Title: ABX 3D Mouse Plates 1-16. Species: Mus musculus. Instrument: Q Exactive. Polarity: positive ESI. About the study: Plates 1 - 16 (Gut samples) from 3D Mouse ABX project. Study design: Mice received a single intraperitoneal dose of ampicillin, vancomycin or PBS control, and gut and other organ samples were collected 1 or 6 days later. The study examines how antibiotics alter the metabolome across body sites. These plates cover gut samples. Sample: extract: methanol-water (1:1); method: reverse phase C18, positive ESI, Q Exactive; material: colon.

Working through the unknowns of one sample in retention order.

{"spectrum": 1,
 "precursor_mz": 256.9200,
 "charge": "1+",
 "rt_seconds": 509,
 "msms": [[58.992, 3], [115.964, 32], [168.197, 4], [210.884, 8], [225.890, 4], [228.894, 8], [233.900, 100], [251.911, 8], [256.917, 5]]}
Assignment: Reads as inorganic or metal-containing ion. Estimated probability 0.80.

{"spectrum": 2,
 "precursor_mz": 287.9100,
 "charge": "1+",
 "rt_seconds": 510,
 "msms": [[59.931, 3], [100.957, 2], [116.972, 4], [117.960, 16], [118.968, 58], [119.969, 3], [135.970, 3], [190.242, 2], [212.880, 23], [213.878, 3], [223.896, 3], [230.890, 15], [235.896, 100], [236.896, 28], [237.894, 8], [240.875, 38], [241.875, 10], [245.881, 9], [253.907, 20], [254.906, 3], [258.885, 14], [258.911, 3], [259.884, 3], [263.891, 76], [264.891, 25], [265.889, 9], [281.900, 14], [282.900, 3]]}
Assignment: Reads as inorganic or metal-containing ion. Estimated probability 0.80.

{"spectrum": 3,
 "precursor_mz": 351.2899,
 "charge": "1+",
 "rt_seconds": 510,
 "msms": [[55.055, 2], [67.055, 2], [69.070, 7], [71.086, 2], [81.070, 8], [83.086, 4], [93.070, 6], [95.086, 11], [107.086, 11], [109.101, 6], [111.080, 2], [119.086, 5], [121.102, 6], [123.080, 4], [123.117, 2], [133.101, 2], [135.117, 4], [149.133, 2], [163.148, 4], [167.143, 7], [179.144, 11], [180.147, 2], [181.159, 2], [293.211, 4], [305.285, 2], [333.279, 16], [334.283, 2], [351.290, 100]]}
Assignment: [M+H]+ of C22H38O3; a weak lead is 3,4-Dimethyl-5-pentyl-2-furanundecanoic acid, CCCCCc1oc(CCCCCCCCCCC(=O)O)c(C)c1C or something close to it. Estimated probability 0.63.
Ranked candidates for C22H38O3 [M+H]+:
  3,4-Dimethyl-5-pentyl-2-furanundecanoic acid, CCCCCc1oc(CCCCCCCCCCC(=O)O)c(C)c1C, p=0.63
  not listed, p=0.37
Assigned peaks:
  55.055 = C4H7+
  67.055 = C5H7+
  69.070 = C5H9+
  71.086 = C5H11+
  81.070 = C6H9+
  83.086 = C6H11+
  93.070 = C7H9+
  95.086 = C7H11+
  107.086 = C8H11+
  109.101 = C8H13+
  111.080 = C7H11O+
  119.086 = C9H11+
  121.102 = C9H13+
  123.080 = C8H11O+
  123.117 = C9H15+
  133.101 = C10H13+
  135.117 = C10H15+
  149.133 = C11H17+
  163.148 = C12H19+
  167.143 = C11H19O+
  179.144 = C12H19O+
  181.159 = C12H21O+
  293.211 = C18H29O3+ (loss of C4H10)
  305.285 = C21H37O+ (loss of CH2O2)
  333.279 = C22H37O2+ (loss of H2O)
  351.290 = precursor

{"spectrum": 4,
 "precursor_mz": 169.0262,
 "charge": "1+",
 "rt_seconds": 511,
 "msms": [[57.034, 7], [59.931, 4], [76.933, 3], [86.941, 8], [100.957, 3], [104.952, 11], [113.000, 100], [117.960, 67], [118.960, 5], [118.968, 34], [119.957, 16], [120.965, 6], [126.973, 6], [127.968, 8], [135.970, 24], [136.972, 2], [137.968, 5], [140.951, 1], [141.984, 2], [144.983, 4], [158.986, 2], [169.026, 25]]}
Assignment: Ion formula probably C4H10O5P+. This scan alone may not settle the call. Some main peaks are unassigned, so the spectrum may be mixed.

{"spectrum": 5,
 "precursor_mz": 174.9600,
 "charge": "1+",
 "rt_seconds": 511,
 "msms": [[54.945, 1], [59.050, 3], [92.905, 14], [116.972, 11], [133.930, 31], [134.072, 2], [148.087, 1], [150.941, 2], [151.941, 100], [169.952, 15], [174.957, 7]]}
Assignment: Reads as inorganic or metal-containing ion. Estimated probability 0.80.

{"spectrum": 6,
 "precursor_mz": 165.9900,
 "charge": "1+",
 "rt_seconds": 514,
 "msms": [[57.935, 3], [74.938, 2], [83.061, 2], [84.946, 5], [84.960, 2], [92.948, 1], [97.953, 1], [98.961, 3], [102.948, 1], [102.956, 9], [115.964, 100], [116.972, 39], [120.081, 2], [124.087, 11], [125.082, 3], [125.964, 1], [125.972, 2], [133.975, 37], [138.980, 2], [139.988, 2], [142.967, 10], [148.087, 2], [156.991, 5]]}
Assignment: Reads as inorganic or metal-containing ion. Estimated probability 0.80.

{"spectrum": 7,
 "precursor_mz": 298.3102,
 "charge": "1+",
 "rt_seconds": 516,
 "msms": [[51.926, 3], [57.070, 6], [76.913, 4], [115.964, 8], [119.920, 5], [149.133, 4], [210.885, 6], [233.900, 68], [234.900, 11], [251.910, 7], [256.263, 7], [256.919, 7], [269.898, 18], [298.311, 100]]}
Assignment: Ion formula probably C19H40NO+. This scan alone may not settle the call.

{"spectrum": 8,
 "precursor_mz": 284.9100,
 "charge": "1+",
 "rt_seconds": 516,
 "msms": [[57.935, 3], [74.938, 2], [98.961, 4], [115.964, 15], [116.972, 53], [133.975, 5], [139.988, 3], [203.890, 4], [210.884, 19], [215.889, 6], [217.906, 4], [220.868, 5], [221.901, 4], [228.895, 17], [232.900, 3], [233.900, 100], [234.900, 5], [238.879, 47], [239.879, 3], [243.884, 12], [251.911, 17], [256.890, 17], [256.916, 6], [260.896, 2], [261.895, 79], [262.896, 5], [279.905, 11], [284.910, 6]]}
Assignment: Reads as inorganic or metal-containing ion. Estimated probability 0.80.
